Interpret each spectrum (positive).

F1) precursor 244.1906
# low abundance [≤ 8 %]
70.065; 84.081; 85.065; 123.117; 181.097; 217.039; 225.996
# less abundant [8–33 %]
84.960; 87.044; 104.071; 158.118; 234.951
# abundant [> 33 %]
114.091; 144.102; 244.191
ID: Tentative formulas, best first: C13H26NO3+ (score 0.59, explains 68%). Top candidate: [M+H]+ of C13H25NO3. Assuming C13H26NO3+: assigned ions: 158.118 C8H16NO2+, 144.102 C7H14NO2+, 123.117 C9H15+, 114.091 C6H12NO+, 104.071 C4H10NO2+, 87.044 C4H7O2+, 85.065 C5H9O+, 84.081 C5H10N+, 70.065 C4H8N+. Retention time: 31 s.

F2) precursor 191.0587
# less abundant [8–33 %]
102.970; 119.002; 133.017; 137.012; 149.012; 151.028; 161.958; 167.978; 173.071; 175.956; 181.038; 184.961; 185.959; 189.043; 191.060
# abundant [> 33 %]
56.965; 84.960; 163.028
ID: Reads as calcium adduct ion (CaC6H15O4+). Retention time: 32 s.

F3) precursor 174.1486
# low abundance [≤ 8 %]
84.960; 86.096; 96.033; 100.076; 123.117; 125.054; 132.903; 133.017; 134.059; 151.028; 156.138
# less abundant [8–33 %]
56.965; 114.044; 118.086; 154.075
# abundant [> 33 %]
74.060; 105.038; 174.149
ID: Tentatively CC1(C)CC(O)CC(C)(C)N1O (C9H19NO2, [M+H]+). Retention time: 32 s.

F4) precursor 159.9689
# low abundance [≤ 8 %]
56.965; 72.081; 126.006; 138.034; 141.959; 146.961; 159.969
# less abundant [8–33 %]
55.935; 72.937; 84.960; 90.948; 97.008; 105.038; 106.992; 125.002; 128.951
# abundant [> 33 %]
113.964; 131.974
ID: Reads as inorganic or metal-containing ion. Retention time: 36 s.

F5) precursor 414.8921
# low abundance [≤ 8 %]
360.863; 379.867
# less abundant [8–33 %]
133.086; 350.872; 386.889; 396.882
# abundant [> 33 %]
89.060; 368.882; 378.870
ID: Reads as inorganic or metal-containing ion. Retention time: 31 s.

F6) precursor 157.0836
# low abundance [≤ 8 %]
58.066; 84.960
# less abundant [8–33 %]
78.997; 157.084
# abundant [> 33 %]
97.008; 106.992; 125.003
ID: Tentative composition C6H14NaO3+. A better scan would help confirm this. Some main peaks are unassigned, so the spectrum may be mixed. Retention time: 26 s.

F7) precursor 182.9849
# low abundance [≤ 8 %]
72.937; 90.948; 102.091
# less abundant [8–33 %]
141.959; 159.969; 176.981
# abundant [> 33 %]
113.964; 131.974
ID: Reads as inorganic or metal-containing ion. Retention time: 36 s.

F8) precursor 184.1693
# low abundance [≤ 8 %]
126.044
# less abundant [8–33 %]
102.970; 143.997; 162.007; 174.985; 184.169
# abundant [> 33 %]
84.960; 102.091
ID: Likely formula C11H21NO ([M+H]+, ion C11H22NO+). Retention time: 33 s.
Peak assignments: 102.091 C5H12NO+ loss of C6H10; 184.169 precursor

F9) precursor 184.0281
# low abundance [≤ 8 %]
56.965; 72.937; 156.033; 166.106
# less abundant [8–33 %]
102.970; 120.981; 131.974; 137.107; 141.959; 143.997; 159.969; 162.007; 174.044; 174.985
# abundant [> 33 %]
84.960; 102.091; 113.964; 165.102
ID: Reads as inorganic or metal-containing ion. A better scan would help confirm this. Retention time: 30 s.

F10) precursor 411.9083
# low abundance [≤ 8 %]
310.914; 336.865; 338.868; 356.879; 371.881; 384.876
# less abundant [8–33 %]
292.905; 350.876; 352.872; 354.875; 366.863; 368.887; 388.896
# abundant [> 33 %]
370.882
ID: Reads as inorganic or metal-containing ion. Retention time: 26 s.

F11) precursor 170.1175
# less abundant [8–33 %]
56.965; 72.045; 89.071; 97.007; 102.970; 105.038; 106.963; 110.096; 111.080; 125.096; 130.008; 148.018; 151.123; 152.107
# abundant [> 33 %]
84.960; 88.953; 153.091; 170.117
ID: Composition C9H16NO2+; not identified further. Retention time: 32 s.

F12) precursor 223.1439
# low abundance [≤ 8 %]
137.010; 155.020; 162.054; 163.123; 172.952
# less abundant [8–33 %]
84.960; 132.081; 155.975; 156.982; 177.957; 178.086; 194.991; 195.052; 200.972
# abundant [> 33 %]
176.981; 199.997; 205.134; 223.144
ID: Tentative composition C12H19N2O2+. Some main peaks are unassigned, so the spectrum may be mixed. Retention time: 29 s.

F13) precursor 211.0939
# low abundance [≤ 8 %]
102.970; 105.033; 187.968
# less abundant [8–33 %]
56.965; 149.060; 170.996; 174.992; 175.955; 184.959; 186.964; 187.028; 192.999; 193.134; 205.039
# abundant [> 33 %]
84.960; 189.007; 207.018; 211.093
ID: Tentative composition C9H16NaO4+. This ion alone may not settle the call. Some main peaks are unassigned, so the spectrum may be mixed. Retention time: 37 s.

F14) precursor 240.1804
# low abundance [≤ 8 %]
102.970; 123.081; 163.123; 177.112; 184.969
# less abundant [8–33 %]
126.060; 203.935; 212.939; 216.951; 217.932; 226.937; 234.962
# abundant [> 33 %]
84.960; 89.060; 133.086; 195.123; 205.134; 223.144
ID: Composition C10H26NO5+; not identified further. A better scan would help confirm this. Some main peaks are unassigned, so the spectrum may be mixed. Retention time: 27 s.

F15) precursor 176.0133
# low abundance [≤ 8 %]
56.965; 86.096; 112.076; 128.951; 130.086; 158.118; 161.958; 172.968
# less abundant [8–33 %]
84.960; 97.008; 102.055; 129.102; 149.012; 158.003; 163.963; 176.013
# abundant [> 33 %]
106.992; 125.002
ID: Reads as calcium adduct ion (CaC6H6N3O+). Retention time: 40 s.

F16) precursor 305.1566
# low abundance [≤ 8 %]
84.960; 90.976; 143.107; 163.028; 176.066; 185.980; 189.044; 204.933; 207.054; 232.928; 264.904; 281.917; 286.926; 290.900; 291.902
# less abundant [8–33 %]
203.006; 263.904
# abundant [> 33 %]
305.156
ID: Composition C12H26NaO7+; not identified further. This ion alone may not settle the call. Retention time: 25 s.

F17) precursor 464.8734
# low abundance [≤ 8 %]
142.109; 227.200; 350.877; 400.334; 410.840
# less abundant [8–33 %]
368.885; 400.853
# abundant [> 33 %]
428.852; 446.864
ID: Reads as inorganic or metal-containing ion. Retention time: 37 s.

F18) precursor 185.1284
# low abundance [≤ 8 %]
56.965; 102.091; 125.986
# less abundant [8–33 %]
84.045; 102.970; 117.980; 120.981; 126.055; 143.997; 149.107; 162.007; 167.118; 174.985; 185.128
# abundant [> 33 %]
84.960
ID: Composition C9H17N2O2+; not identified further. A better scan would help confirm this. Some main peaks are unassigned, so the spectrum may be mixed. Retention time: 27 s.

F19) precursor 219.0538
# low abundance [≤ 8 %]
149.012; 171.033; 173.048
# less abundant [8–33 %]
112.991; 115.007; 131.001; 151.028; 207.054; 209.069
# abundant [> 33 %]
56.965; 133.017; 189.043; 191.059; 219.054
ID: Reads as calcium adduct ion (CaC7H15O5+). Retention time: 34 s.

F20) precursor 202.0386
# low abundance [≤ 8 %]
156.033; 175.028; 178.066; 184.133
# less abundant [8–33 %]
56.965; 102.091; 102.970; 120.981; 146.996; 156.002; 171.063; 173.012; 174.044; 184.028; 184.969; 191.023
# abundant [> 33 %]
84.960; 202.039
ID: Reads as calcium adduct ion (CaC6H12NO4+). Retention time: 28 s.

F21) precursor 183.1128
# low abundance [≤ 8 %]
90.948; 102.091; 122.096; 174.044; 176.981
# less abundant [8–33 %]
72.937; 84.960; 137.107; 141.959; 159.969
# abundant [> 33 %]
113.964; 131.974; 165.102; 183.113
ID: Composition C9H15N2O2+; not identified further. A better scan would help confirm this. Some main peaks are unassigned, so the spectrum may be mixed. Retention time: 28 s.

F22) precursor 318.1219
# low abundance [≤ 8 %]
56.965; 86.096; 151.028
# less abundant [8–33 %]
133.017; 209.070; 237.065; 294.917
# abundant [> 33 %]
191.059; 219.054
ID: Reads as metal adduct ion. Retention time: 30 s.

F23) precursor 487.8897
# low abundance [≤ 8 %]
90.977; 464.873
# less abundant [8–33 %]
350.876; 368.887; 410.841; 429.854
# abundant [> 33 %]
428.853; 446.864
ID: Reads as inorganic or metal-containing ion. Retention time: 38 s.

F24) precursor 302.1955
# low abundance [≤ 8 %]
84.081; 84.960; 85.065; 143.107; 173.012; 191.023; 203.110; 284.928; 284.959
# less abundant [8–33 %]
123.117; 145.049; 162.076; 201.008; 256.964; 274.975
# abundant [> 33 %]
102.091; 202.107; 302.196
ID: Tentative composition C15H28NO5+. Retention time: 26 s.
Structure candidates for C15H27NO5 [M+H]+, most likely first: CC1(C)CC(O)CC(C)(C)N1CCOC(=O)CCC(=O)O 0.05; CC1(C)CC(O)CC(C)(C)N1CCOC(=O)CCOC=O 0.05; other 0.90
Peak assignments: 84.081 C5H10N+; 85.065 C5H9O+; 102.091 C5H12NO+; 123.117 C9H15+ loss of C6H13NO5; 143.107 C8H15O2+ loss of C7H13NO3; 145.049 C6H9O4+ loss of C9H19NO; 162.076 C6H12NO4+ loss of C9H16O; 202.107 C9H16NO4+ loss of C6H12O; 302.196 precursor

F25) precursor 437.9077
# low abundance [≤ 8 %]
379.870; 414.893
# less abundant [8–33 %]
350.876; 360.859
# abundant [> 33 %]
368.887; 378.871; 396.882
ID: Reads as inorganic or metal-containing ion. Retention time: 38 s.

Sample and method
Instrument: Q Exactive
Study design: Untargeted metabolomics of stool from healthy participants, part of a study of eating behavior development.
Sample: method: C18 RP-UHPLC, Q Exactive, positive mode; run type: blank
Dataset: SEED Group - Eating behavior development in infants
Keywords: Metabolomics
